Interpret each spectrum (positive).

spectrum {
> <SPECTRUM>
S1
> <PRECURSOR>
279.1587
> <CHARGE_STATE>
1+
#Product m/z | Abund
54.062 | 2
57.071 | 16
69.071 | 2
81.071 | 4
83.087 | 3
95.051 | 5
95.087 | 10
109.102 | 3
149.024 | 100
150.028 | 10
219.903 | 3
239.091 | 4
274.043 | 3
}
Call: Tentatively Dibutyl phthalate, CCCCOC(=O)c1ccccc1C(=O)OCCCC or a related isomer (C16H22O4, [M+H]+). RT 692 s.
Structure candidates for C16H22O4 [M+H]+, most likely first: Dibutyl phthalate, CCCCOC(=O)c1ccccc1C(=O)OCCCC (0.57); Diisobutyl phthalate, CC(C)COC(=O)c1ccccc1C(=O)OCC(C)C (0.08); something else (0.35)
Peaks: 149.024 C8H5O3+ (loss of C8H18O); 95.087 C7H11+ (loss of C9H12O4); 95.051 C6H7O+ (loss of C10H16O3); 81.071 C6H9+ (loss of C10H14O4); 57.071 C4H9+

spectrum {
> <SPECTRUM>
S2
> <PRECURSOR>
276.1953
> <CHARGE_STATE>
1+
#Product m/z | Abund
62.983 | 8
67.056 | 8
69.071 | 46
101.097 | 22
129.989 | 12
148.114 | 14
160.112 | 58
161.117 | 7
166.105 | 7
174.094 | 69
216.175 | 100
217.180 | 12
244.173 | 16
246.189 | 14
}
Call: Ion formula probably C17H26NO2+. RT 716 s.
Peaks: 216.175 C15H22N+ (loss of C2H4O2); 160.112 C11H14N+ (loss of C6H12O2); 148.114 C10H14N+ (loss of C7H12O2); 101.097 C6H13O+ (loss of C11H13NO); 69.071 C5H9+; 67.056 C5H7+

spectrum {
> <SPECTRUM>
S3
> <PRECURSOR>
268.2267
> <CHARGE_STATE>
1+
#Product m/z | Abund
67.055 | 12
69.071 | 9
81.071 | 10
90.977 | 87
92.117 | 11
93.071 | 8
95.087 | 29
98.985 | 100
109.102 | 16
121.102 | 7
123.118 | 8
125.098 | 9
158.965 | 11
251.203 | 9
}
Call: Ion formula probably C16H30NO2+. Some main peaks are unassigned, so the spectrum may be mixed. RT 689 s.

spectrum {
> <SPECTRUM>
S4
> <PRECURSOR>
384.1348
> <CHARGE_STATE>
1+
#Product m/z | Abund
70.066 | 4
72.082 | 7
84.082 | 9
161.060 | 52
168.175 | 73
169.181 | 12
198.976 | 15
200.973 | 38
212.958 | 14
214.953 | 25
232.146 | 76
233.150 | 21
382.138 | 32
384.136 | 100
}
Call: Low-mass fragments fit 168.175 C11H22N+, 84.082 C5H10N+, 72.082 C4H10N+, 70.066 C4H8N+. RT 595 s.

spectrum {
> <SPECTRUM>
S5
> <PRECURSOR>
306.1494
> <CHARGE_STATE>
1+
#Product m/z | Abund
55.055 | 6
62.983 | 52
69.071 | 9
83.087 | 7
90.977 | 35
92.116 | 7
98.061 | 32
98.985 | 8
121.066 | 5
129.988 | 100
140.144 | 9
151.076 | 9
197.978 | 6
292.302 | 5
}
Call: Low-mass fragments fit 140.144 C9H18N+, 98.061 C5H8NO+, 83.087 C6H11+, 69.071 C5H9+, 55.055 C4H7+. RT 704 s.

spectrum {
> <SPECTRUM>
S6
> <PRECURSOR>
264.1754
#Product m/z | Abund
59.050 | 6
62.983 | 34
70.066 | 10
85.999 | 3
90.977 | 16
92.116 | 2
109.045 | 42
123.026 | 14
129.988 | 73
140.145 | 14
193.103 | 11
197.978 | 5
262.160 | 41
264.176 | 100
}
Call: Composition C16H23FNO+; not identified further. This scan alone may not settle the call. RT 704 s.

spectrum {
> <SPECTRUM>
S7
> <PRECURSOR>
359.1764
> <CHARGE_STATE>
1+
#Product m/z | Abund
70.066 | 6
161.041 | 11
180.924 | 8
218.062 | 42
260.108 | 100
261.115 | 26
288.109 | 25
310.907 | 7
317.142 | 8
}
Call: Ranked ion formulas (unconfirmed): C20H24FN2O3+, score 0.24. Low-mass fragments fit 70.066 C4H8N+. RT 680 s.

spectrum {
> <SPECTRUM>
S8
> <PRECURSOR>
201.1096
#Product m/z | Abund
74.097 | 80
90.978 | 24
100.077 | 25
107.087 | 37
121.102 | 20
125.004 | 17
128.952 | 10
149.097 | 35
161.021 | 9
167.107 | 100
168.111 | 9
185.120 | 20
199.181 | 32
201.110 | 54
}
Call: No annotation. RT 610 s.

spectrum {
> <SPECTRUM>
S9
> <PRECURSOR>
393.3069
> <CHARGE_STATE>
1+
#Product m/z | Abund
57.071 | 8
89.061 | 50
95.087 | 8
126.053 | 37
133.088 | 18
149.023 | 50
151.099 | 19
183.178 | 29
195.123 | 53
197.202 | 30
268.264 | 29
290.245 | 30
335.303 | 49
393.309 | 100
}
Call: Ion formula probably C21H42N2NaO3+. RT 694 s.
Structure candidates for C21H42N2O3 [M+Na]+, most likely first: Myristamidopropyl betaine, CCCCCCCCCCCCCC(=O)NCCC[N+](C)(C)CC(=O)[O-] (0.18); something else (0.82)
Peaks: 393.309 C21H42N2NaO3+ (precursor); 335.303 C19H40N2NaO+ (loss of C2H2O2); 290.245 C17H33NNaO+ (loss of C4H9NO2); 268.264 C17H34NO+ (loss of C4H8NNaO2); 197.202 C12H25N2+ (loss of C9H17NaO3); 126.053 C4H9NNaO2+; 95.087 C7H11+; 57.071 C4H9+

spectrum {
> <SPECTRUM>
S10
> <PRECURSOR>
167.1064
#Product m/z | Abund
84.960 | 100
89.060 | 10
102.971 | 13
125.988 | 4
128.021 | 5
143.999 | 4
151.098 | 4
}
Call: Ion formula probably C10H15O2+. Possibly formed in the source. Some main peaks are unassigned, so the spectrum may be mixed. RT 597 s.

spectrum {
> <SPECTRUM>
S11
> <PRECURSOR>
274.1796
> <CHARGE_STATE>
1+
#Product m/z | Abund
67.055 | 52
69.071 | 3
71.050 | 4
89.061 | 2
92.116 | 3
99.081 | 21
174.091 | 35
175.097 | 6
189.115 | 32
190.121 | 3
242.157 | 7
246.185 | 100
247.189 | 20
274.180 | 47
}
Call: Ion formula probably C17H24NO2+. RT 718 s.
Structure candidates for C17H23NO2 [M+H]+, most likely first: CC1(C)CC(=O)C2=C(C1)NC1=C(C2)C(=O)CC(C)(C)C1 (0.38); 3-(2-cyclohexylethyl)-5-methoxy-1,3-dihydroindol-2-one, COc1ccc2c(c1)C(CCC1CCCCC1)C(=O)N2 (0.04); C=C(C)Cc1c(O)c(C)c(C)c2c1CC(C)(C)N2C=O (0.03); something else (0.55)
Peaks: 274.180 C17H24NO2+ (precursor); 246.185 C16H24NO+ (loss of CO); 174.091 C11H12NO+ (loss of C6H12O); 99.081 C6H11O+ (loss of C11H13NO); 67.055 C5H7+

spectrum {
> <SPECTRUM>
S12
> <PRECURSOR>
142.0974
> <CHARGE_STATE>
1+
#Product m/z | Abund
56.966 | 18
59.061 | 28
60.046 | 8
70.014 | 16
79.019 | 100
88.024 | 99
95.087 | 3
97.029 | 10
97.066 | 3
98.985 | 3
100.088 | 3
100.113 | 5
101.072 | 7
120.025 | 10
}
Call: Likely formula C6H11N3O ([M+H]+, ion C6H12N3O+). Some main peaks are unassigned, so the spectrum may be mixed. RT 650 s.

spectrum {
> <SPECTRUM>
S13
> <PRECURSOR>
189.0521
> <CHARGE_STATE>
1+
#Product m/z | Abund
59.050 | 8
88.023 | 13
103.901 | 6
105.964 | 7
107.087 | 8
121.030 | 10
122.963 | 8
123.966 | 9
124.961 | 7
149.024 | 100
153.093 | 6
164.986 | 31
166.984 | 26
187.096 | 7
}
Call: Composition C6H14KO4+; not identified further. This ion alone may not settle the call. Some main peaks are unassigned, so the spectrum may be mixed. RT 631 s.

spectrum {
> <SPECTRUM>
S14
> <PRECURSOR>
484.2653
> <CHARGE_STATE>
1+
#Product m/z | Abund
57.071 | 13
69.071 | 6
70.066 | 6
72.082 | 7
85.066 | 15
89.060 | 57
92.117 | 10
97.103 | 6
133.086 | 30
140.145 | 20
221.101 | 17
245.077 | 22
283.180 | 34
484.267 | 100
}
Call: Low-mass fragments fit 140.145 C9H18N+, 97.103 C7H13+, 89.060 C4H9O2+, 85.066 C5H9O+, 72.082 C4H10N+, 70.066 C4H8N+, 69.071 C5H9+, 57.071 C4H9+. Possible markers: 89.060 (polyethylene glycol unit). RT 686 s.

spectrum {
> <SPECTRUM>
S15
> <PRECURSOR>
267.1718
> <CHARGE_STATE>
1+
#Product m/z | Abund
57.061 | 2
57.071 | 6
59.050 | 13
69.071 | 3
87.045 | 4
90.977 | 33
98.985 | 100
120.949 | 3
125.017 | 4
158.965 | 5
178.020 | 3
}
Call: [M+H]+ of C12H27O4P; best candidate, uncertain: Tributyl phosphate, CCCCOP(=O)(OCCCC)OCCCC. RT 662 s.
Structure candidates for C12H27O4P [M+H]+, most likely first: Tributyl phosphate, CCCCOP(=O)(OCCCC)OCCCC (0.63); Triisobutyl phosphate, CC(C)COP(=O)(OCC(C)C)OCC(C)C (0.06); something else (0.31)
Peaks: 98.985 H4O4P+ (loss of C12H24); 59.050 C3H7O+; 57.071 C4H9+

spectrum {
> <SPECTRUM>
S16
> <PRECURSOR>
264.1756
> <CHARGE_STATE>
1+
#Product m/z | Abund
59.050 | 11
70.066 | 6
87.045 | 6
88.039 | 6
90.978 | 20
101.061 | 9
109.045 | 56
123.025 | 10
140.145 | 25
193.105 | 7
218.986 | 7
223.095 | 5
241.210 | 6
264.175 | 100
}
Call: Tentatively 1-(4-fluorophenyl)-2-pyrrolidin-1-ylhexan-1-one, CCCCC(C(=O)c1ccc(F)cc1)N1CCCC1 or a related isomer (C16H22FNO, [M+H]+). Likely class: Organooxygen compounds. RT 642 s.
Structure candidates for C16H22FNO [M+H]+, most likely first: 1-(4-fluorophenyl)-2-pyrrolidin-1-ylhexan-1-one, CCCCC(C(=O)c1ccc(F)cc1)N1CCCC1 (0.27); something else (0.73)
Peaks: 264.175 C16H23FNO+ (precursor); 193.105 C12H14FO+ (loss of C4H9N); 140.145 C9H18N+ (loss of C7H5FO); 123.025 C7H4FO+ (loss of C9H19N); 109.045 C7H6F+ (loss of C9H17NO); 70.066 C4H8N+ (loss of C12H15FO); 59.050 C3H7O+

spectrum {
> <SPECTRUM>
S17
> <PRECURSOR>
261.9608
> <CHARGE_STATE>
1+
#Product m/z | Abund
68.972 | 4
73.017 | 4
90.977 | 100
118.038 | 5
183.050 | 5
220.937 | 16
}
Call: Likely inorganic or metal-containing ion. RT 623 s.

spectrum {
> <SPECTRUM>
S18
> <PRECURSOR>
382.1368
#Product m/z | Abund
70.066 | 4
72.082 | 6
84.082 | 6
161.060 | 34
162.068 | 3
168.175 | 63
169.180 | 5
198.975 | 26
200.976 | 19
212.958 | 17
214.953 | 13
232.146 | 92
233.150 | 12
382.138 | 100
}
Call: Low-mass fragments fit 168.175 C11H22N+, 84.082 C5H10N+, 72.082 C4H10N+. RT 596 s.

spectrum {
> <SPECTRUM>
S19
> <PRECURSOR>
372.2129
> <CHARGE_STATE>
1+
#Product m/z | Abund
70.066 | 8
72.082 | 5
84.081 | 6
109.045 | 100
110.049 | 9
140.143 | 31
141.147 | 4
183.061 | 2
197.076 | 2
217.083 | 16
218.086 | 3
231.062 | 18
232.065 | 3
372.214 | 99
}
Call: Low-mass fragments fit 140.143 C9H18N+, 84.081 C5H10N+, 72.082 C4H10N+, 70.066 C4H8N+. RT 632 s.

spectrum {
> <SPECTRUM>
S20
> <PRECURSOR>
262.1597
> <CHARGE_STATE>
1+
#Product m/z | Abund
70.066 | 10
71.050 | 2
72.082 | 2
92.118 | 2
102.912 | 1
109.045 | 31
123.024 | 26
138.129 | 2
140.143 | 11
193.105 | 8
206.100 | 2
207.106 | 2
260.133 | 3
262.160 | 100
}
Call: Low-mass fragments fit 140.143 C9H18N+, 138.129 C9H16N+, 70.066 C4H8N+. Possible markers: 70.066 (proline immonium). RT 707 s.

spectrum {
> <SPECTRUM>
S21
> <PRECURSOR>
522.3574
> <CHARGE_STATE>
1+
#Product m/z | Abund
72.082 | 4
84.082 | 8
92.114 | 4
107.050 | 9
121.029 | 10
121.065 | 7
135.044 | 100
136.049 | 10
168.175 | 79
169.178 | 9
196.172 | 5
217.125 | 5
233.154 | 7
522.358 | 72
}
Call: Low-mass fragments fit 168.175 C11H22N+, 84.082 C5H10N+. RT 699 s.

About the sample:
Species named by the depositors: Law enforcement seizures, Powder
This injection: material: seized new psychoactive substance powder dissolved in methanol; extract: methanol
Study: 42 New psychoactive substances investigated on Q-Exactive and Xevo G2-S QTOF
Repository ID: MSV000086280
